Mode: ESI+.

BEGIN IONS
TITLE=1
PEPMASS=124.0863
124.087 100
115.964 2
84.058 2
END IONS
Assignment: Tentative composition C6H10N3+. This scan alone may not settle the call. Retention 12.1 min.

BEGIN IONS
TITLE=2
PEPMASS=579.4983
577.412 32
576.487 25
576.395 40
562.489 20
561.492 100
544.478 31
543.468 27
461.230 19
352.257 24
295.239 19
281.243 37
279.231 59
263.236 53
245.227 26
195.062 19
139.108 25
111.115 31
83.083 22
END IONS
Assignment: Tentative composition C36H67O5+. Much of the strong signal is not assigned to this ion. Retention 12.2 min.

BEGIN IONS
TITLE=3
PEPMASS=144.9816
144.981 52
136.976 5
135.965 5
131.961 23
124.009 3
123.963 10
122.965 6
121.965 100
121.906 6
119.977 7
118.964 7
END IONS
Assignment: Reads as inorganic or metal-containing ion. Retention 12.2 min.

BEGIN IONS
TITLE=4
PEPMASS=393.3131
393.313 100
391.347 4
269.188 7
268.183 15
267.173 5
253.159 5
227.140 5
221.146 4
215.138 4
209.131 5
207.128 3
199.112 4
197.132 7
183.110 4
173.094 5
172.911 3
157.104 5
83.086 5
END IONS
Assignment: Tentative composition C28H41O+. This scan alone may not settle the call. Retention 12.3 min.

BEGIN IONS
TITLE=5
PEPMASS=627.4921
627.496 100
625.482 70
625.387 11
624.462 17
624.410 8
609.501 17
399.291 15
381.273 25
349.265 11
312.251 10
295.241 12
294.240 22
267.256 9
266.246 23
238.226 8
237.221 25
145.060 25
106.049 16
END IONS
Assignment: Composition C35H67N2O7+; not identified further. This scan alone may not settle the call. Retention 12.4 min.

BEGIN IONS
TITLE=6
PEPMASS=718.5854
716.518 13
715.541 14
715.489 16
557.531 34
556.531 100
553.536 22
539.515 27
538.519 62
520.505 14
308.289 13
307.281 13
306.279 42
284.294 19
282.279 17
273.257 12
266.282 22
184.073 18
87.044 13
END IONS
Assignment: A weak lead: HexCer 34:0;O3, C40H79NO9, [M+H]+. This scan alone may not settle the call. Retention 12.4 min.
Peak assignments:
  87.044: C4H7O2+
  184.073: C9H12O4+•
  266.282: C18H36N+
  273.257: C20H33+
  282.279: C18H36NO+
  284.294: C18H38NO+
  306.279: C20H36NO+
  520.505: C34H66NO2+ (C6H14O7 lost)
  538.519: C34H68NO3+ (C6H12O6 lost)
  539.515: C38H67O+ (C2H13NO8 lost)
  556.531: C34H70NO4+ (C6H10O5 lost)

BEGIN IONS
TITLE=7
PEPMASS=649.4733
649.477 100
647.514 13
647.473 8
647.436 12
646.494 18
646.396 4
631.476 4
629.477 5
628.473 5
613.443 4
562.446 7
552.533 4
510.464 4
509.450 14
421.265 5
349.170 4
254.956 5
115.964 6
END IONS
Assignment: Tentative composition C35H66N2NaO7+. Another ion of the same compound would help confirm this. Retention 12.4 min.

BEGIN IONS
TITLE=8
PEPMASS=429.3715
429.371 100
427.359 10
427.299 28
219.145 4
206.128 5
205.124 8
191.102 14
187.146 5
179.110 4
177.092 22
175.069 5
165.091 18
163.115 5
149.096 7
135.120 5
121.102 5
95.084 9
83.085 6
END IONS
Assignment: Tentative composition C29H49O2+. Retention 12.5 min.

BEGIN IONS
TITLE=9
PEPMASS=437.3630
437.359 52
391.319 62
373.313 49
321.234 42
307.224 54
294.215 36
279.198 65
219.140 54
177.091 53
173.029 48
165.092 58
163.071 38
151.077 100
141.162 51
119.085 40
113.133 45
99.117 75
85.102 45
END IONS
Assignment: Tentative composition C27H49O4+. This scan alone may not settle the call. Retention 12.5 min.

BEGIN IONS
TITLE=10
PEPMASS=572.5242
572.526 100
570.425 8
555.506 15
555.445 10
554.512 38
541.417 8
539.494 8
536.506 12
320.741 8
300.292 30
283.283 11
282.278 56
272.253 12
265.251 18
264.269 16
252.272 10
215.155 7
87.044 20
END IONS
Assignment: A weak lead: Cer 34:0;O4, C34H69NO5, [M+H]+. Retention 12.6 min.

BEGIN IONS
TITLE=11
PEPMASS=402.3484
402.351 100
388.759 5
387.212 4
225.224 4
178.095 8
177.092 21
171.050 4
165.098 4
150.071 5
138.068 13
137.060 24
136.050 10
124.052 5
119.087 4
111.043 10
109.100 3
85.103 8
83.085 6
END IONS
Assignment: Small ions: 83.085 C6H11+. Retention 12.6 min.

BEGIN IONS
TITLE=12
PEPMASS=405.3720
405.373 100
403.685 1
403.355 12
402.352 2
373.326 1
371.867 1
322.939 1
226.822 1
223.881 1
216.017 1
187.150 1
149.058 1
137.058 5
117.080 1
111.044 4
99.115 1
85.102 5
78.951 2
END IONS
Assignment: Tentative composition C27H49O2+. Retention 12.7 min.

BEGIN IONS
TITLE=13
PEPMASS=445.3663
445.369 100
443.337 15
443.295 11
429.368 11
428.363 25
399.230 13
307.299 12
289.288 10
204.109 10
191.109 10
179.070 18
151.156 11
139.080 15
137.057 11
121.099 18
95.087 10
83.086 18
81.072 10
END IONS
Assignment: Tentative composition C29H49O3+. Retention 12.7 min.

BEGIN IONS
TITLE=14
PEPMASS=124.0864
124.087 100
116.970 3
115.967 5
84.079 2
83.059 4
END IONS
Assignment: Tentative composition C6H10N3+. This scan alone may not settle the call. Retention 12.7 min.

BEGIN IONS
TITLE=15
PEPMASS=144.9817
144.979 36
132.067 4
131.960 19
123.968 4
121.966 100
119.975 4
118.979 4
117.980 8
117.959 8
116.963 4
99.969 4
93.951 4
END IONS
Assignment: Reads as inorganic or metal-containing ion. Retention 12.8 min.

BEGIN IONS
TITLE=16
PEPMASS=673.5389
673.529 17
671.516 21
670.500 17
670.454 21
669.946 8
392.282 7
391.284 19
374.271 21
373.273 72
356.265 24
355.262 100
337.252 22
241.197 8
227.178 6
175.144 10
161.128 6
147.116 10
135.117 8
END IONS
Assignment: [M+H]+ of C42H72O6; a weak lead is CCCCCCCCC=CCCCCCCCC(=O)OC1CCC2(C)C(C1)CC(O)C1C2CC(O)C2(C)C(C(C)CCC(=O)O)CCC12 or something close to it. Class: Steroids and steroid derivatives. Retention 12.9 min.
Peak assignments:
  135.117: C10H15+
  147.116: C11H15+
  227.178: C17H23+
  337.252: C24H33O+
  355.262: C24H35O2+
  373.273: C24H37O3+
  391.284: C24H39O4+

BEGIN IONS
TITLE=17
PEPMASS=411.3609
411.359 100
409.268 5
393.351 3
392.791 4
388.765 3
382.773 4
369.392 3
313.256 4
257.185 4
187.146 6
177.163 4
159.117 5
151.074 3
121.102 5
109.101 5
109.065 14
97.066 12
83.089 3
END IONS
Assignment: Likely formula C29H46O ([M+H]+, ion C29H47O+). Retention 12.9 min.

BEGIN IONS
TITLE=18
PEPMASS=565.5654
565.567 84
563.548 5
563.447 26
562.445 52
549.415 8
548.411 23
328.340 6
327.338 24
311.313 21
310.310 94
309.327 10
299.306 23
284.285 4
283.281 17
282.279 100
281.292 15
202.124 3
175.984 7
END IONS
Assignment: Likely formula C36H72N2O2 ([M+H]+, ion C36H73N2O2+). Class: Fatty Acyls. Retention 13.0 min.
Peak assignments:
  282.279: C18H36NO+
  299.306: C18H39N2O+
  309.327: C20H41N2+
  310.310: C20H40NO+
  565.567: C36H73N2O2+ precursor
Structure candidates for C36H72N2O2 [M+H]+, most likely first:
  N-[2-(hexadecanoylamino)ethyl]octadecanamide, CCCCCCCCCCCCCCCCCC(=O)NCCNC(=O)CCCCCCCCCCCCCCC 20%
  N-[4-(hexadecanoylamino)butyl]hexadecanamide, CCCCCCCCCCCCCCCC(=O)NCCCCNC(=O)CCCCCCCCCCCCCCC 13%
  not listed 67%

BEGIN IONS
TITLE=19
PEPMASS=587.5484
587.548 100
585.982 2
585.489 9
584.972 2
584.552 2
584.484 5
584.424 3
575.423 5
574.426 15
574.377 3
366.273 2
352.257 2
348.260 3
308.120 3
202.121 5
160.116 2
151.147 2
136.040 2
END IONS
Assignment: Tentative composition C36H72N2NaO2+. Another ion of the same compound would help confirm this. Retention 13.0 min.

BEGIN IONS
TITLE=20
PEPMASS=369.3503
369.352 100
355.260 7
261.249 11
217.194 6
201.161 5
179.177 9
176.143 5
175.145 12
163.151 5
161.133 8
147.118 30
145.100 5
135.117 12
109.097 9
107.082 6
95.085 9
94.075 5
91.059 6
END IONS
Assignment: Tentative composition C27H45+. Retention 13.1 min.

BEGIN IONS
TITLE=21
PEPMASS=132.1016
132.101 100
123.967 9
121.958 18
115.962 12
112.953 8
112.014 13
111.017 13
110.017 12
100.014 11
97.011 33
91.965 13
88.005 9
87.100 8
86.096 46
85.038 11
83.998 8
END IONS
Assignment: Likely formula C6H13NO2 ([M+H]+, ion C6H14NO2+). Retention 13.1 min.

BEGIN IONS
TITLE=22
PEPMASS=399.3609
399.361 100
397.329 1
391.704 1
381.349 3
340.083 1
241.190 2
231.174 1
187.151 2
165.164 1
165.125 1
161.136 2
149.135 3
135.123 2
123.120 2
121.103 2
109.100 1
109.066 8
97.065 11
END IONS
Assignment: Composition C28H47O+; not identified further. Retention 13.2 min.

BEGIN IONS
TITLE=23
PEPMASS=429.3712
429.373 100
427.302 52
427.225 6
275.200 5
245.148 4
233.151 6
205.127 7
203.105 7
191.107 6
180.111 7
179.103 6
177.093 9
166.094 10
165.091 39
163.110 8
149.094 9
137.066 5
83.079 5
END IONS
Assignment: Tentative composition C29H49O2+. Retention 13.2 min.

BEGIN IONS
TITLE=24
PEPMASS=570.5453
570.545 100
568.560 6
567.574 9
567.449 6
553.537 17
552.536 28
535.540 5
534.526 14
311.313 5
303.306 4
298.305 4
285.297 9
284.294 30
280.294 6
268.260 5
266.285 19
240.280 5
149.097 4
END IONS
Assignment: Likely the lipid Cer 35:0;O3 (C35H71NO4, [M+H]+). Retention 13.2 min.

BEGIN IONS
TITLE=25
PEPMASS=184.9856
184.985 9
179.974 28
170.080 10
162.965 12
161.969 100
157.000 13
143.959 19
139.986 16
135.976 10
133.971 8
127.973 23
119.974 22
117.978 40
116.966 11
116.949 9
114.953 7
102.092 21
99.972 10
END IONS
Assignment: Reads as inorganic or metal-containing ion. Retention 13.3 min.

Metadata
Organism or sample type: Mus musculus
Acquired on: Bruker impact HD (Q-TOF)
Time: embryonic day 17.5
Material: feces
Data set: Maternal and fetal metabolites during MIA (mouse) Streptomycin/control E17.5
